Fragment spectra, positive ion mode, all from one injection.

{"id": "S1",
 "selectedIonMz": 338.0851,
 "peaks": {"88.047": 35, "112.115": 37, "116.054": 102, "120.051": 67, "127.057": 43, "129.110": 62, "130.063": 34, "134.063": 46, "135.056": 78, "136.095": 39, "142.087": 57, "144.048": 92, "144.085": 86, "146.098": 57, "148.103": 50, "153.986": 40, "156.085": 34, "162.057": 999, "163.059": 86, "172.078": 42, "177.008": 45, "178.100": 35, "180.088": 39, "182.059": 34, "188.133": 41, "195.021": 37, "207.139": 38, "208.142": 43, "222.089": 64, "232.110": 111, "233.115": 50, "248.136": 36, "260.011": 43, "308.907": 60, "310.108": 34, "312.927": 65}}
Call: Losses from the precursor: C6H8O6 to 162.057. Small ions: 142.087 C7H12NO2+. tR 2.5 min.

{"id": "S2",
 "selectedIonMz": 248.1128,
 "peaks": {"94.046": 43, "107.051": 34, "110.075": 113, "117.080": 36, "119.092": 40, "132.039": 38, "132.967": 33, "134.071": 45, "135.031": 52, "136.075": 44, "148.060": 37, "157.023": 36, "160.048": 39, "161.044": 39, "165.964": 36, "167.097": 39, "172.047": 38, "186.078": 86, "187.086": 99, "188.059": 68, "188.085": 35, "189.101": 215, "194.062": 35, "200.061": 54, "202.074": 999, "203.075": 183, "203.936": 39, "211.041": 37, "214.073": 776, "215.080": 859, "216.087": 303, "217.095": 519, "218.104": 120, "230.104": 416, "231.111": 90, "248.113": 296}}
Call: Best ion formula, uncertain: C11H14N5O2+. Confidence 0.57. tR 2.5 min.
Annotated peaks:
134.071 = C7H8N3+ (loss of C4H6N2O2)
136.075 = C8H10NO+ (loss of C3H4N4O)
186.078 = C9H8N5+ (loss of C2H6O2)
189.101 = C9H11N5+•
202.074 = C9H8N5O+ (loss of C2H6O)
214.073 = C10H8N5O+ (loss of CH6O)
215.080 = C10H9N5O+•
217.095 = C10H11N5O+•
218.104 = C10H12N5O+ (loss of CH2O)
230.104 = C11H12N5O+ (loss of H2O)
248.113 = C11H14N5O2+ precursor
Candidates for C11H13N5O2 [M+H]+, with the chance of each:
CC(CO)c1cn2c3nc[nH]c3c(=O)n(C)c2n1 (in silico), p=0.15
other, p=0.85

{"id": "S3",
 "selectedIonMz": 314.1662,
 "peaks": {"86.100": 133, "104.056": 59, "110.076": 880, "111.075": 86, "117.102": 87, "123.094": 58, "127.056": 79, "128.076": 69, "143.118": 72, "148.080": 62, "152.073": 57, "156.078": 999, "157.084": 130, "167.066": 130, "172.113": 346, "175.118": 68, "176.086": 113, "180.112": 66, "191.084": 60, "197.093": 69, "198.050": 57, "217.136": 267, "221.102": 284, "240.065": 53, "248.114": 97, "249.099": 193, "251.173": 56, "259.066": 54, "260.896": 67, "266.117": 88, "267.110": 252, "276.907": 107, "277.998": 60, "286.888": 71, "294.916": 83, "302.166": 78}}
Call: Small ions: 172.113 C12H14N+, 117.102 C5H13N2O+. tR 2.6 min.

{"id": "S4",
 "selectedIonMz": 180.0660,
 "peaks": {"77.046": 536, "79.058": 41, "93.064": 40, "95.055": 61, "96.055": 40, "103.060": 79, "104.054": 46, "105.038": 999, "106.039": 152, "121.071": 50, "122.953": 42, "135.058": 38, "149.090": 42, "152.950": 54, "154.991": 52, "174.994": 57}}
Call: Best ion formula, uncertain: C9H10NO3+. This scan alone may not settle the call. Some main peaks are unassigned, so the spectrum may be mixed. tR 2.7 min.

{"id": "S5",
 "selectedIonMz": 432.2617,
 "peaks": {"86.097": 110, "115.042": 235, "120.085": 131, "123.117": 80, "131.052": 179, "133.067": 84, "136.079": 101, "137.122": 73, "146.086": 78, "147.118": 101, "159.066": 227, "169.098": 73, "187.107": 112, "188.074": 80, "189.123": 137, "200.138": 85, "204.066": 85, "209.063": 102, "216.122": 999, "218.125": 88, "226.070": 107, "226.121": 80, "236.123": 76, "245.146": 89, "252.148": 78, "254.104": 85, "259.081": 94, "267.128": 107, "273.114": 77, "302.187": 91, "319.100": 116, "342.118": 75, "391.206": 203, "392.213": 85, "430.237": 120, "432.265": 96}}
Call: Small ions: 147.118 C11H15+, 123.117 C9H15+, 86.097 C5H12N+. tR 3.8 min.

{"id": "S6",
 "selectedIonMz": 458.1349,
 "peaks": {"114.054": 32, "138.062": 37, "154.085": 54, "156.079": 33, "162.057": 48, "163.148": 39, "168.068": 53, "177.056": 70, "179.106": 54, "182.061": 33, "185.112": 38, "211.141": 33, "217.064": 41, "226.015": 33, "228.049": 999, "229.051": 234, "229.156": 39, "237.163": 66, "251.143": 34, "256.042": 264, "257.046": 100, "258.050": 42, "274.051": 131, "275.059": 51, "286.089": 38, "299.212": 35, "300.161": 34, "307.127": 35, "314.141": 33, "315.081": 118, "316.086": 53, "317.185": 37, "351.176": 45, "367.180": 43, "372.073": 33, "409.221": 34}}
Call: Best ion formula, uncertain: C22H24N3O6S+. Confidence 0.52. tR 4.8 min.
Annotated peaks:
154.085 = C8H12NO2+
162.057 = C6H12NO2S+
177.056 = C10H9O3+
179.106 = C11H15O2+
237.163 = C18H21+
256.042 = C14H10NO2S+
315.081 = C16H15N2O3S+ (loss of C6H9NO3)

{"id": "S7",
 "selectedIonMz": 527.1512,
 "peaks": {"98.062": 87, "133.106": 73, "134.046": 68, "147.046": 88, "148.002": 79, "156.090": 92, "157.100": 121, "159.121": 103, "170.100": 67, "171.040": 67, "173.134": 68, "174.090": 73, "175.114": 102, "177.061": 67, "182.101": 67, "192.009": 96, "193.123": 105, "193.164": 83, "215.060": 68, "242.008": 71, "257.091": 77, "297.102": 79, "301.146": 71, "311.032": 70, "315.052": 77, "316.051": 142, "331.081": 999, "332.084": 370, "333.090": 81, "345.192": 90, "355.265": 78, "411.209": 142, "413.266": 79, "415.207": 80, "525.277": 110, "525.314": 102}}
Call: Best ion formula, uncertain: C25H28NaO11+. This scan alone may not settle the call. Confidence 0.78. tR 4.9 min.
Annotated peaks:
157.100 = C12H13+
173.134 = C13H17+
193.123 = C12H17O2+
301.146 = C18H21O4+
315.052 = C16H11O7+

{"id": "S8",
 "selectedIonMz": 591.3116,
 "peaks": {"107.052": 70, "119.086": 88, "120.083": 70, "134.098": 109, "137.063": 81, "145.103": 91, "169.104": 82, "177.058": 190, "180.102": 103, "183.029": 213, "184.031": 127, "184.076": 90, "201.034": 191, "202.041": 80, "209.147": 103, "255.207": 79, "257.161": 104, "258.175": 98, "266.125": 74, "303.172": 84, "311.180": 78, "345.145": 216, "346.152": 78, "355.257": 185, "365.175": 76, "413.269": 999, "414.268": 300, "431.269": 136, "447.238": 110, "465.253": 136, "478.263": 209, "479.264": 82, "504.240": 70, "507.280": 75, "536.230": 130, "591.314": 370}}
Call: Small ions: 134.098 C9H12N+, 119.086 C9H11+. tR 5.2 min.

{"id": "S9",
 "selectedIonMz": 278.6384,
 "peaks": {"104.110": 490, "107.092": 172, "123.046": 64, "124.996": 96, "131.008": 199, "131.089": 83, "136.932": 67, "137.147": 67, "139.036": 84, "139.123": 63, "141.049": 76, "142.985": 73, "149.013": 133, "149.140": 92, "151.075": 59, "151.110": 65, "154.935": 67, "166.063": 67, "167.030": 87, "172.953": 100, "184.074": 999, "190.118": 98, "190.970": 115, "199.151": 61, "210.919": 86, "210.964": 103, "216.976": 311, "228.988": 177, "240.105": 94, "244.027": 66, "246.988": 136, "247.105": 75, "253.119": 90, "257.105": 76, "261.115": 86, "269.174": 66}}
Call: Unknown. tR 6.1 min.

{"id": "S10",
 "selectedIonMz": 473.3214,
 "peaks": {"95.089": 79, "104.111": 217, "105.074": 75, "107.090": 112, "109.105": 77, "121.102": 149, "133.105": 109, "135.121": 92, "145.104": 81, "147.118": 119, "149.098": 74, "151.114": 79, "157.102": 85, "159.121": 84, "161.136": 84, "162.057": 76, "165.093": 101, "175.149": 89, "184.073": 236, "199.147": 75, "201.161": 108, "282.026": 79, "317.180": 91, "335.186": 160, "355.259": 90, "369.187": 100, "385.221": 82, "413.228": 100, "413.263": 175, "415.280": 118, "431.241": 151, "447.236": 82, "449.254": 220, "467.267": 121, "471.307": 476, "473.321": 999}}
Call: Small ions: 157.102 C12H13+, 147.118 C11H15+, 121.102 C9H13+. tR 6.1 min.

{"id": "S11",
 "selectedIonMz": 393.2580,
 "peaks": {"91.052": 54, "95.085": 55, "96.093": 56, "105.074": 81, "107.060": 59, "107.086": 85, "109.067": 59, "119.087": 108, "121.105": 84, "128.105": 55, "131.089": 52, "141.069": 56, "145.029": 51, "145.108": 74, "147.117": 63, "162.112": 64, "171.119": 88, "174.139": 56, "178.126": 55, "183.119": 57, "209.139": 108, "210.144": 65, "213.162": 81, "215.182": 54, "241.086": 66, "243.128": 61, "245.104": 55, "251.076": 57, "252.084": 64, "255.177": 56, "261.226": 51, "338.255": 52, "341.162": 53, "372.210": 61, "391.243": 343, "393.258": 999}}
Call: Small ions: 147.117 C11H15+, 145.108 C5H13N4O+, 119.087 C9H11+, 107.086 C8H11+. tR 6.3 min.

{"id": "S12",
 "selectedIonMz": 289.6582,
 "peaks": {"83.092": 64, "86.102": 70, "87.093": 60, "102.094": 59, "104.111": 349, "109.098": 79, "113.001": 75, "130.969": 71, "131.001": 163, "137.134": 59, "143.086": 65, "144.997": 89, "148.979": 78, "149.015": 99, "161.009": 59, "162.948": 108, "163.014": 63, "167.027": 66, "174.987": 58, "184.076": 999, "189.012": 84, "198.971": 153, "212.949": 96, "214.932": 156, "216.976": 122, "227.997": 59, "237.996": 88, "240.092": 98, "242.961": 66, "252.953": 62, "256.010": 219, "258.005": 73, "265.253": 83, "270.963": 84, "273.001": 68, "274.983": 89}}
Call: Small ions: 87.093 C4H11N2+. tR 6.7 min.

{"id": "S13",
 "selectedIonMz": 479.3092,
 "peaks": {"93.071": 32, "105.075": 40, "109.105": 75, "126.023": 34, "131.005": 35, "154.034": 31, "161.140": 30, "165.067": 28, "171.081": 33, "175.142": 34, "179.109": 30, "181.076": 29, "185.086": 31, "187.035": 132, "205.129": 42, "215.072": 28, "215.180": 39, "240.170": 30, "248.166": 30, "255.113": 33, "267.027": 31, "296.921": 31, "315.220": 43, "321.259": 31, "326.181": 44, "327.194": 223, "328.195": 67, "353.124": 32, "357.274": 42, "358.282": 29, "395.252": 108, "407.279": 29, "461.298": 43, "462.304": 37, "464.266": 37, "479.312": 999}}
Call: Small ions: 161.140 C6H17N4O+, 93.071 C7H9+. tR 7.8 min.

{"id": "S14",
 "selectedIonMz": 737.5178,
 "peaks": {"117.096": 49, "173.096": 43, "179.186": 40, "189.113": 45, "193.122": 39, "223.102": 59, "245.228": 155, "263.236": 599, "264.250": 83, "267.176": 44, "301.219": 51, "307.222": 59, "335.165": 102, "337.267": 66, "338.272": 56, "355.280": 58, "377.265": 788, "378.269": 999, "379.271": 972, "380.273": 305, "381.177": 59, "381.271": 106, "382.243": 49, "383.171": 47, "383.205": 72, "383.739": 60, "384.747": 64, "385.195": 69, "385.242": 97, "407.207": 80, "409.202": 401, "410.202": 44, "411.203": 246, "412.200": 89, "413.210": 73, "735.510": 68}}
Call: Candidate ion formulas, none certain: C41H74N2O7P+ (score 0.09, explains 94%). tR 7.9 min.

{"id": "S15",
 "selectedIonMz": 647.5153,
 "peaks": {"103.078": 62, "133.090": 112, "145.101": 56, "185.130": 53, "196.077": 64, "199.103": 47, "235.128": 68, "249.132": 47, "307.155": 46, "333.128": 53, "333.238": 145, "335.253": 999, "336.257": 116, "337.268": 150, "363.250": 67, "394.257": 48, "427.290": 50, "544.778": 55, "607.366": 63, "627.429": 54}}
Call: Composition C38H72NaO6+; not identified further. This scan alone may not settle the call. tR 8.6 min.

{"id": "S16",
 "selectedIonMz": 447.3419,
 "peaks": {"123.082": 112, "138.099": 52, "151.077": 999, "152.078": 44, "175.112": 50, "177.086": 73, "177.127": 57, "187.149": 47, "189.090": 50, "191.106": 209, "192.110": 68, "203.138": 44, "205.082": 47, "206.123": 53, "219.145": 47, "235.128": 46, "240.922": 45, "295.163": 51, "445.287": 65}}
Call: Best ion formula, uncertain: C28H47O4+. This scan alone may not settle the call. Some main peaks are unassigned, so the spectrum may be mixed. tR 8.7 min.

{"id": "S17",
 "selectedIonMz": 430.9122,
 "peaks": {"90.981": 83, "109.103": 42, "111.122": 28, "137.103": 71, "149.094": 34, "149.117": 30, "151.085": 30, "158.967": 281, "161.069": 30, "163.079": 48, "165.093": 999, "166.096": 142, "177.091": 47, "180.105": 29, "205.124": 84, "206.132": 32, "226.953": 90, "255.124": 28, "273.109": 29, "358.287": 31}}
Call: Reads as salt cluster ion (C6O6F9Na4+). Confidence 0.85. tR 9.3 min.

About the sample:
Source: Mus musculus
Acquired on: maXis 4G
Extract: methanol-water (7:3)
Treatment: glycocholic acid gavage
Material: feces
Time: time point 3
Dataset: Bile acids gavage experiment
